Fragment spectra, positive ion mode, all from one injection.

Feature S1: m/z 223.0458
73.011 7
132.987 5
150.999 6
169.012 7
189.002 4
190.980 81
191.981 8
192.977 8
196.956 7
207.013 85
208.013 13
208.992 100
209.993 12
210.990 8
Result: Likely inorganic or metal-containing ion. A better scan would help confirm this. RT = 274 s

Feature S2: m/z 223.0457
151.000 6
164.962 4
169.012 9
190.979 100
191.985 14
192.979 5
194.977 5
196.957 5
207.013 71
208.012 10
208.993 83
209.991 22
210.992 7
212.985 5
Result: Likely inorganic or metal-containing ion. A better scan would help confirm this. RT = 278 s

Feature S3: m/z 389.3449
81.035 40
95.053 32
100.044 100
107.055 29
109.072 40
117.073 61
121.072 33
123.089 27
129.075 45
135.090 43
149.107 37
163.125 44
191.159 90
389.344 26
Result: Unknown. RT = 279 s

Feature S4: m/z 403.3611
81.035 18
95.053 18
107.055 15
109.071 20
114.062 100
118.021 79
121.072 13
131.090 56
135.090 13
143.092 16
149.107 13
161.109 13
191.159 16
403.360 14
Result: Fragments with one fitting formula: 143.092 C5H11N4O+. RT = 283 s

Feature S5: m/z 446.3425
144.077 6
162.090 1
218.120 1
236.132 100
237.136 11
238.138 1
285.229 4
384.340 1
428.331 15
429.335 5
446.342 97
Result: Formula candidates: C24H49NO4P+ 0.18. RT = 287 s

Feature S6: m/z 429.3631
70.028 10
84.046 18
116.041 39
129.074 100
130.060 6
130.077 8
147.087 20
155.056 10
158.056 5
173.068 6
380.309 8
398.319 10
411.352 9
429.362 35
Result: Mass differences fit CH5N to 398.319. Fragments with one fitting formula: 70.028 C3H4NO+. RT = 298 s

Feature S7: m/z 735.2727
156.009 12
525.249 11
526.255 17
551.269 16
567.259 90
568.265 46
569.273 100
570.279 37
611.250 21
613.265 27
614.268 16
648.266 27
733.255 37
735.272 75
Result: Formula candidates: C27H47N2O21+ 0.19. RT = 302 s

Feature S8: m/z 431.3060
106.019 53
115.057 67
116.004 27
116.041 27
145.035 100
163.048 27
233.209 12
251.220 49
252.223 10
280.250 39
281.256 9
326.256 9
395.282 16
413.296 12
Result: Mass differences fit 2 H2O to 395.282. RT = 310 s

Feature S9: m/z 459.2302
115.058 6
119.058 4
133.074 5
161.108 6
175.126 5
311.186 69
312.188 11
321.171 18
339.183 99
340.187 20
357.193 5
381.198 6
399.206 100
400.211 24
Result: Mass differences fit C2H4O2 to 399.206. Formula candidates: C28H31N2O4+ 0.25. RT = 322 s

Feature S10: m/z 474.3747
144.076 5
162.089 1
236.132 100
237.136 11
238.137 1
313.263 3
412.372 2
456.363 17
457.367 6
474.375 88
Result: Formula candidates: C26H53NO4P+ 0.36. RT = 329 s

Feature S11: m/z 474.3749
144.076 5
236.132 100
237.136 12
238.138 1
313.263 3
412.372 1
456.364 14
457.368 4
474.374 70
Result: Formula candidates: C28H48N3O3+ 0.10. RT = 330 s

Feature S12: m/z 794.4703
308.135 4 "C12H22NO8+"
324.131 3
380.160 18
381.164 4
437.282 2
562.371 5
616.383 8 "C33H55NNaO8+"
617.386 3
634.394 74
635.397 30
636.400 6
722.448 4
776.459 3 "C40H67NNaO12+"
794.471 100 "C40H69NNaO13+ (precursor)"
Result: Ion C40H69NNaO13+, likely [M+Na]+ of C40H69NO13; structure open. RT = 364 s

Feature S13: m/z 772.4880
165.141 7
183.153 18
247.226 7 "C14H31O3+"
275.223 12
293.235 18
302.148 41
303.151 7
362.297 13
412.227 12 "C28H30NO2+"
576.389 18 "C33H54NO7+"
577.392 7
594.400 100 "C33H56NO8+"
595.403 44
596.405 7
Result: Best ion formula, uncertain: C40H70NO13+. This ion alone may not settle the call. RT = 364 s

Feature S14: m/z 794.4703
308.136 5 "C12H22NO8+"
324.131 4 "C12H22NO9+"
380.160 22
381.164 4
437.281 3
562.371 7
616.382 10 "C33H55NNaO8+"
617.386 4
634.393 87
635.398 31
636.399 7
722.448 7
776.457 4 "C40H67NNaO12+"
794.470 100 "C40H69NNaO13+ (precursor)"
Result: Best ion formula, uncertain: C40H69NNaO13+. RT = 366 s

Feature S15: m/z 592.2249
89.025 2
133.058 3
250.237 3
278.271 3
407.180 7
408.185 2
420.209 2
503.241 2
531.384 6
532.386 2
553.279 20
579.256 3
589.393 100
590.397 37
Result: Best ion formula, uncertain: C28H33F3N5O4S+. Much of the strong signal is not assigned to this ion. RT = 371 s

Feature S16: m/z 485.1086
130.022 1
223.046 2 "C7H11O8+"
224.046 1
225.030 2
226.026 1
227.024 2
228.024 1
251.028 1
283.036 2
299.051 2 "C14H12NaO6+"
300.049 1
301.046 3 "C17H10NaO4+"
302.049 1
485.108 100 "C22H22NaO11+ (precursor)"
Result: Best ion formula, uncertain: C22H22NaO11+. A better scan would help confirm this. RT = 383 s

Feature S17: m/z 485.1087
223.045 2 "C7H11O8+"
224.047 1
225.028 2
226.026 1
227.024 2
251.027 7
252.023 3
260.033 1
261.023 2
299.050 2 "C14H12NaO6+"
300.052 1
301.048 4
482.311 1
485.109 100 "C22H22NaO11+ (precursor)"
Result: Best ion formula, uncertain: C22H22NaO11+. A better scan would help confirm this. RT = 385 s

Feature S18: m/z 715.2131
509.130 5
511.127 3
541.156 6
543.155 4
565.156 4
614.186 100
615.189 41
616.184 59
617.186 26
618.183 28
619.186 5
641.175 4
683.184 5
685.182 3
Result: Formula candidates: C31H39O19+ 0.66. Top candidate: [M+H]+ of C31H38O19. RT = 386 s

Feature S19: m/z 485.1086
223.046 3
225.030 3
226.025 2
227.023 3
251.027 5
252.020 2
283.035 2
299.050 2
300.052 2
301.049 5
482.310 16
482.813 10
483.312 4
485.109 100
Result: Best ion formula, uncertain: C22H22NaO11+. A better scan would help confirm this. RT = 386 s

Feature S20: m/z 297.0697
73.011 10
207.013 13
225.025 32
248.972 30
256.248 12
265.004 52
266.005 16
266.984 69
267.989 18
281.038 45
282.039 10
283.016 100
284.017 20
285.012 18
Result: Likely metal adduct ion. RT = 387 s

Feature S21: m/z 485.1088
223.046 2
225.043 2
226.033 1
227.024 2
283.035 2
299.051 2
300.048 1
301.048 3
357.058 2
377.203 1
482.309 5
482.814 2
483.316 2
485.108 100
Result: Best ion formula, uncertain: C22H22NaO11+. A better scan would help confirm this. RT = 390 s

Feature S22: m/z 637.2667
505.257 4 "C31H37O6+"
518.229 6
519.233 3 "C31H35O7+"
544.209 4
545.213 3 "C32H33O8+"
546.224 36
547.228 13
548.224 3
550.220 14
551.223 5
577.243 7 "C33H37O9+"
578.248 3
635.250 11
637.266 100 "C35H41O11+ (precursor)"
Result: Best ion formula, uncertain: C35H41O11+. This spectrum alone may not be enough to confirm it. RT = 399 s.
Structure candidates for C35H40O11 [M+H]+, most likely first: chloramultilide D, CC=C(C)C(=O)OCC1(O)C2CC2C2(C)C3CC4(O)C5=C(C6=C(C)C(=O)OC6(O)C(O)C5(C)C5CC54)C34OC(=O)C(CO)=C4CC12 (10%); something else (90%)

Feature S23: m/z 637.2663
505.258 4 "C31H37O6+"
518.229 7
519.234 3
544.209 13
545.214 6 "C32H33O8+"
546.225 38
547.228 15
548.210 6
550.220 17
551.224 6
577.244 7 "C33H37O9+"
578.248 4
635.251 33
637.267 100 "C35H41O11+ (precursor)"
Result: Best ion formula, uncertain: C35H41O11+. This spectrum alone may not be enough to confirm it. RT = 399 s.
Structure candidates for C35H40O11 [M+H]+, most likely first: chloramultilide D, CC=C(C)C(=O)OCC1(O)C2CC2C2(C)C3CC4(O)C5=C(C6=C(C)C(=O)OC6(O)C(O)C5(C)C5CC54)C34OC(=O)C(CO)=C4CC12 (11%); something else (89%)

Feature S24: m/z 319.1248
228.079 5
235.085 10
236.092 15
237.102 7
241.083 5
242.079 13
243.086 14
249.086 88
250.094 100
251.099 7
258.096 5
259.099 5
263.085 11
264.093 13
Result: Likely metal adduct ion. RT = 400 s

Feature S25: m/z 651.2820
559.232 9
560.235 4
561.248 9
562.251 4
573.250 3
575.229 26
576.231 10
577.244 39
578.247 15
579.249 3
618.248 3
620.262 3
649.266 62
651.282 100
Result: Formula candidates: C34H44NaO11+ 0.11; C36H43O11+ 0.10. RT = 407 s

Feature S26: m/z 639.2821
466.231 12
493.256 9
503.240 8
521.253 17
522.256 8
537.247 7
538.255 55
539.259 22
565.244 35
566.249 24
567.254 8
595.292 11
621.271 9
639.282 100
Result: Formula candidates: C35H43O11+ 0.58; C28H48O14P+ 0.40. Top candidate: [M+H]+ of C35H42O11. Under C35H43O11+: peaks explained: 621.271 C35H41O10+, 595.292 C34H43O9+, 565.244 C32H37O9+, 537.247 C31H37O8+, 521.253 C31H37O7+, 503.240 C31H35O6+, 493.256 C30H37O6+. RT = 412 s

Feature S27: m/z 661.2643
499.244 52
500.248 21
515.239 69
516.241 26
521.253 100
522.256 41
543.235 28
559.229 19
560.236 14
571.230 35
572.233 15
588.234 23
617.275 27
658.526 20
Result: Formula candidates: C32H41N2O13+ 0.19. RT = 414 s

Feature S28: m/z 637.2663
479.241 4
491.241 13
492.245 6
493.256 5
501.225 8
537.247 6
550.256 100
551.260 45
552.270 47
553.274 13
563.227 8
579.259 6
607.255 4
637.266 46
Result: Formula candidates: C28H46O14P+ 0.11; C33H42NaO11+ 0.08. RT = 421 s

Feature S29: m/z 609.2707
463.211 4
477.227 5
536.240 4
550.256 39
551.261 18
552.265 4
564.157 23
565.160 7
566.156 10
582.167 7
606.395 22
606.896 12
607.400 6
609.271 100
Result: Best ion formula, uncertain: C32H42NaO10+. RT = 425 s

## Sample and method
Species: Rivulariaceae (cyanobacteria)
MS platform: maXis
Preparation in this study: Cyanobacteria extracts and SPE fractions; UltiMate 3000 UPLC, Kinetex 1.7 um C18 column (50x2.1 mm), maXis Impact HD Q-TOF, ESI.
Sample: method: C18 reversed phase LC-MS/MS, maXis Q-TOF, ESI
Data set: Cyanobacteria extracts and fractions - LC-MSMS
